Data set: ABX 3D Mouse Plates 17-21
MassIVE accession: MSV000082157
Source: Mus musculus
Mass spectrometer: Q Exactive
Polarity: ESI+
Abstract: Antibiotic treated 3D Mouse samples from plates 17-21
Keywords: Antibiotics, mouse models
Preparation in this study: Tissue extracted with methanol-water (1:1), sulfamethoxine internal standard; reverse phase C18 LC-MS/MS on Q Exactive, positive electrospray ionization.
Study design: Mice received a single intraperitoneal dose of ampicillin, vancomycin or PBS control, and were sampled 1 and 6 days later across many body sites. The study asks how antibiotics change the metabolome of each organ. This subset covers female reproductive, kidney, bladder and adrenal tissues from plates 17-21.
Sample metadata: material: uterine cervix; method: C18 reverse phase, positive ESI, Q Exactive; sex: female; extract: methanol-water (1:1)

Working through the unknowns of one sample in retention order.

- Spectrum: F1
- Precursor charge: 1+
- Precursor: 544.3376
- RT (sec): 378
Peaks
67.0543|2.1
81.0701|3.1
83.0858|3.9
86.0965|28.8 "C5H12N+"
95.0858|2.7
104.1072|2.7
109.1012|2.6
121.1006|2.5
146.9818|100.0 "C2H5NaO4P+"
164.9932|2.8
184.0745|2.9
339.2885|26.4 "C21H39O3+"
344.8086|2.5
452.1698|2.4
485.2622|38.1 "C23H43NaO7P+ (C3H9N lost)"
544.3370|14.1 "precursor"
Probably LPC 18:1, C26H52NO7P, as [M+Na]+.

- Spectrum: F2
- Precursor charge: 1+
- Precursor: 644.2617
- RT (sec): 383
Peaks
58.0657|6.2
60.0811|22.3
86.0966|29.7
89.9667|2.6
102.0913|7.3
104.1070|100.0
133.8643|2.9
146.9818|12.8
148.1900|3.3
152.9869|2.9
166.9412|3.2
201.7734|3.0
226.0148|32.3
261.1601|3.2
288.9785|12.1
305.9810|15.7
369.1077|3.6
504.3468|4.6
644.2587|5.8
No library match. No confident formula. By mass alone: 104.1070 C5H14NO+, 102.0913 C5H12NO+, 86.0966 C5H12N+, 60.0811 C3H10N+, 58.0657 C3H8N+. Possible markers: 104.1070 (choline), 86.0966 (leucine or isoleucine immonium).

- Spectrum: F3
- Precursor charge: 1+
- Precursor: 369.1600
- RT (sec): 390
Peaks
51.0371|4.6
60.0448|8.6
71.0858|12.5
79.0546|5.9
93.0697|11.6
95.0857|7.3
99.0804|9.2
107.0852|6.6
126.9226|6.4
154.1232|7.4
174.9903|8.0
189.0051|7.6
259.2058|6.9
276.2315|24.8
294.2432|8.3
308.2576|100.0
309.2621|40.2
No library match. No confident formula. By mass alone: 107.0852 C8H11+, 99.0804 C6H11O+, 95.0857 C7H11+, 93.0697 C7H9+, 79.0546 C6H7+, 71.0858 C5H11+, 60.0448 C2H6NO+.

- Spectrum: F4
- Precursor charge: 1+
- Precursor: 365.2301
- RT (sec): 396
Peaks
50.9204|2.3
55.9347|2.9
96.0184|4.9
109.0263|6.4 "C4H6NaO2+"
128.0078|3.2
167.0414|2.8
179.0687|4.4 "C8H12NaO3+"
191.1035|19.7 "C10H16NaO2+"
195.0992|4.1 "C9H16NaO3+"
209.1154|13.5 "C10H18NaO3+"
221.1145|3.4
277.1407|100.0 "C14H22NaO4+ (C5H12O lost)"
340.1537|3.4
365.2335|24.2 "precursor"
Tentatively the lipid FA 18:2;O3 methyl ester (C19H34O5, [M+Na]+). A better scan would help confirm this.

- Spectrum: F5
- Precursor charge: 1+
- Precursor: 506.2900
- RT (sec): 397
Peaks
74.0030|3.7
86.0966|18.8 "C5H12N+"
88.0393|100.0 "C3H6NO2+"
104.1071|19.7 "C5H14NO+"
155.0102|32.5 "C3H8O5P+"
204.0971|4.0
316.1914|4.9
358.3448|5.2
365.3060|9.3 "C23H41O3+"
399.4413|4.0
470.7347|4.4
Tentatively the lipid LPS O-18:3 (C24H44NO8P, [M+H]+).

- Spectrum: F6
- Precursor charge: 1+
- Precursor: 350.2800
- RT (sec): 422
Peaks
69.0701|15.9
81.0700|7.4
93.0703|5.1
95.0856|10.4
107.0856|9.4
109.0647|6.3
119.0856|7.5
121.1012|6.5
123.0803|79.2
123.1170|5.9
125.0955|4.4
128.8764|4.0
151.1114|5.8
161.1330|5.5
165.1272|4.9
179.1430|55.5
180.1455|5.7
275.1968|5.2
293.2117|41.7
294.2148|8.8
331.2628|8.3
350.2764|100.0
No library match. No confident formula. By mass alone: 165.1272 C11H17O+, 161.1330 C12H17+, 151.1114 C10H15O+, 123.1170 C9H15+, 123.0803 C8H11O+, 121.1012 C9H13+, 119.0856 C9H11+, 109.0647 C7H9O+, 107.0856 C8H11+, 95.0856 C7H11+, 93.0703 C7H9+, 81.0700 C6H9+, 69.0701 C5H9+.

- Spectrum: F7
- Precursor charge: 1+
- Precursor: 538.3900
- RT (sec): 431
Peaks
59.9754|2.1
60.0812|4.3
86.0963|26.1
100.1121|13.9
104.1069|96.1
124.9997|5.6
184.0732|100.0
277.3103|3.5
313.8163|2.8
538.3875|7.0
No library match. Tentative formulas, best first: C34H52NO4+, score 0.36. By mass alone: 104.1069 C5H14NO+, 100.1121 C6H14N+, 86.0963 C5H12N+. Possible markers: 104.1069 (choline).

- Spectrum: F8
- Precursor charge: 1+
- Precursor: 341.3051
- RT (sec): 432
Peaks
57.0341|8.4 "C3H5O+"
57.0703|47.3 "C4H9+"
60.0450|17.4
69.0704|16.8 "C5H9+"
71.0859|37.9 "C5H11+"
81.0702|19.6 "C6H9+"
83.0859|22.3 "C6H11+"
85.1016|27.7 "C6H13+"
90.9592|3.4
95.0859|26.9 "C7H11+"
97.1015|8.8 "C7H13+"
109.1017|19.2 "C8H13+"
121.1024|5.9
189.1143|4.2
280.2645|8.4
298.2749|9.1
308.7987|3.9
322.2737|5.1
341.3058|100.0 "precursor"
Probably MG 18:0, C21H42O4, as [M+H-H2O]+.

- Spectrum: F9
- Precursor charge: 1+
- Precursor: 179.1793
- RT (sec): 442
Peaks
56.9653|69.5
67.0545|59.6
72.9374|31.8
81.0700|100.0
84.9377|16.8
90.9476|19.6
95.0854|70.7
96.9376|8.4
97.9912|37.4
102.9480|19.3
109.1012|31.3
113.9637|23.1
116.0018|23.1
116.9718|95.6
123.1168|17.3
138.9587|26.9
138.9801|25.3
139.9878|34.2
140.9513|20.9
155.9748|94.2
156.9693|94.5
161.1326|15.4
Composition C13H23+; not identified further. Much of the strong signal is not assigned to this ion.

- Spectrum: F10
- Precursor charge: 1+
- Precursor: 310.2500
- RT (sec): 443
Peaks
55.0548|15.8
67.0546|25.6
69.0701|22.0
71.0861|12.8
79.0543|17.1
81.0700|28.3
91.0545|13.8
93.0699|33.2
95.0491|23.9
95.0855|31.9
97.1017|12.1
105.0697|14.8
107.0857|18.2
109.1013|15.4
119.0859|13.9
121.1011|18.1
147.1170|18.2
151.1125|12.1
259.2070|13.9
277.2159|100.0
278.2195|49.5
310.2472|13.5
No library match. No confident formula. By mass alone: 147.1170 C11H15+, 121.1011 C9H13+, 119.0859 C9H11+, 109.1013 C8H13+, 107.0857 C8H11+, 105.0697 C8H9+, 97.1017 C7H13+, 95.0855 C7H11+, 95.0491 C6H7O+, 93.0699 C7H9+, 91.0545 C7H7+, 81.0700 C6H9+, 79.0543 C6H7+, 69.0701 C5H9+, 67.0546 C5H7+, 55.0548 C4H7+.

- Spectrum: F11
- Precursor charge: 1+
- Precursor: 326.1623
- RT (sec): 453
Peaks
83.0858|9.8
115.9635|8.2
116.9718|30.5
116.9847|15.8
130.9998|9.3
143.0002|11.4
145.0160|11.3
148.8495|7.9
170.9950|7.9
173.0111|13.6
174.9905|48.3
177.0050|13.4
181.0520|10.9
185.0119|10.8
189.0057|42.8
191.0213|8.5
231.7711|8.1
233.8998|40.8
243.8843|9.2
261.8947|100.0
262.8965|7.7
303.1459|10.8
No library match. No confident formula. By mass alone: 83.0858 C6H11+.

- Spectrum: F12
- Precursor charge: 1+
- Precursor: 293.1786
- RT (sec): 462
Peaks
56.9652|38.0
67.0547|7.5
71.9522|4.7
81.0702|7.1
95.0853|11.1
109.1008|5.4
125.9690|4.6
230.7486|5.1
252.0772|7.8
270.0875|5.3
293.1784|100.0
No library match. No confident formula. By mass alone: 109.1008 C8H13+, 95.0853 C7H11+, 81.0702 C6H9+, 67.0547 C5H7+.

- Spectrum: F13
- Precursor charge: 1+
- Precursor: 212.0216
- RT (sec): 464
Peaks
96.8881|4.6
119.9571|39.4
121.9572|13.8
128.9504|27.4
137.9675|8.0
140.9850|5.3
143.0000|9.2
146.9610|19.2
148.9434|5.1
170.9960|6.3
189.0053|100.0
Reads as inorganic or metal-containing ion.

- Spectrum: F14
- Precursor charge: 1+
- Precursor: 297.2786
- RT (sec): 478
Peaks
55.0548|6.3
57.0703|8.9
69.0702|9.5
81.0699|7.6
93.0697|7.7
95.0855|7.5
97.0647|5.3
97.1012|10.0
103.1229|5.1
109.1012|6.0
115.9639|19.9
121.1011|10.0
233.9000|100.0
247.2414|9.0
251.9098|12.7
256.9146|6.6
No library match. No confident formula. By mass alone: 109.1012 C8H13+, 97.1012 C7H13+, 97.0647 C6H9O+, 95.0855 C7H11+, 93.0697 C7H9+, 81.0699 C6H9+, 69.0702 C5H9+, 57.0703 C4H9+, 55.0548 C4H7+.

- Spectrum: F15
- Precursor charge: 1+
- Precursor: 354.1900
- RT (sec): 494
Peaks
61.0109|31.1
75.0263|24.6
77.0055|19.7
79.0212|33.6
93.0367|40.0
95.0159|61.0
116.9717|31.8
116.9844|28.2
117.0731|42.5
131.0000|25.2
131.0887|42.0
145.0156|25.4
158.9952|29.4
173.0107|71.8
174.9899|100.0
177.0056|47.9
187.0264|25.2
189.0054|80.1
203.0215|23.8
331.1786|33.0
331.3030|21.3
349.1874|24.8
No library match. No confident formula.

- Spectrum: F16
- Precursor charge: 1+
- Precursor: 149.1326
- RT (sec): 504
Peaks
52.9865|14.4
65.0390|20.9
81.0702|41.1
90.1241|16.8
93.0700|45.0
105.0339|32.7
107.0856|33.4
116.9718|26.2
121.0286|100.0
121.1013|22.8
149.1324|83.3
Composition C11H17+; not identified further. A better scan would help confirm this.

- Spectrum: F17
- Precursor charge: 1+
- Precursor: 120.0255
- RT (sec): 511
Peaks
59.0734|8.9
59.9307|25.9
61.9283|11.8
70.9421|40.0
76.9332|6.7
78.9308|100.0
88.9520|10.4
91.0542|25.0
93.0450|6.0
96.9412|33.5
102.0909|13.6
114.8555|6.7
Reads as inorganic or metal-containing ion.

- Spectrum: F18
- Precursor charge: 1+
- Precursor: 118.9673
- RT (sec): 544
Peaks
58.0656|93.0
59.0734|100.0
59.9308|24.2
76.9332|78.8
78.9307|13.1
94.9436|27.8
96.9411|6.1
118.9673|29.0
Reads as inorganic or metal-containing ion.

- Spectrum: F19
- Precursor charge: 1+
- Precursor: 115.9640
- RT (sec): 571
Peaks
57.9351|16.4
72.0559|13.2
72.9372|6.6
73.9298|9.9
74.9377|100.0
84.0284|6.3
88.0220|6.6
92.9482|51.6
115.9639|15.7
Reads as inorganic or metal-containing ion.

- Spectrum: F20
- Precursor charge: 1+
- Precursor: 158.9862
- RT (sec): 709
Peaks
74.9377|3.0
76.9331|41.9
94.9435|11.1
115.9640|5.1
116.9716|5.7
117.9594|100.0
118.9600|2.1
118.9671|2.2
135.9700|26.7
Reads as inorganic or metal-containing ion.

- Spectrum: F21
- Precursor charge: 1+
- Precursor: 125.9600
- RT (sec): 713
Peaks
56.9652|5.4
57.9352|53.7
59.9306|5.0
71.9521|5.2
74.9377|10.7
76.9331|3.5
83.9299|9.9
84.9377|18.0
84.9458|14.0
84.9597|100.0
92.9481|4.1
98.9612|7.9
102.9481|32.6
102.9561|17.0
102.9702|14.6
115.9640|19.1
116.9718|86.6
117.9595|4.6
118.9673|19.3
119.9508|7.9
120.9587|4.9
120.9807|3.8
Reads as inorganic or metal-containing ion.

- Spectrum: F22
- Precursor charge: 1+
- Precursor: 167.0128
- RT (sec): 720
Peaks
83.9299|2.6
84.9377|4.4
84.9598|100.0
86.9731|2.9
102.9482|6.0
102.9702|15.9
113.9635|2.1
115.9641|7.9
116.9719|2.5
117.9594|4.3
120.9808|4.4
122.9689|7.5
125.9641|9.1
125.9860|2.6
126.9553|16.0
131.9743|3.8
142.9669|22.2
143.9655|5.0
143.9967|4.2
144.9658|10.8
Reads as inorganic or metal-containing ion.

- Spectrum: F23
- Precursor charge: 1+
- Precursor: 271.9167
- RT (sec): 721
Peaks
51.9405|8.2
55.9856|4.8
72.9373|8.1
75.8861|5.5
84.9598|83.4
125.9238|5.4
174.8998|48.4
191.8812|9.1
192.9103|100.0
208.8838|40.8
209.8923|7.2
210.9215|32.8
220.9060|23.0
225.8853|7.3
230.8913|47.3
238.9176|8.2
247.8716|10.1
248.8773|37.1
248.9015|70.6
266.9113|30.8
Reads as inorganic or metal-containing ion.
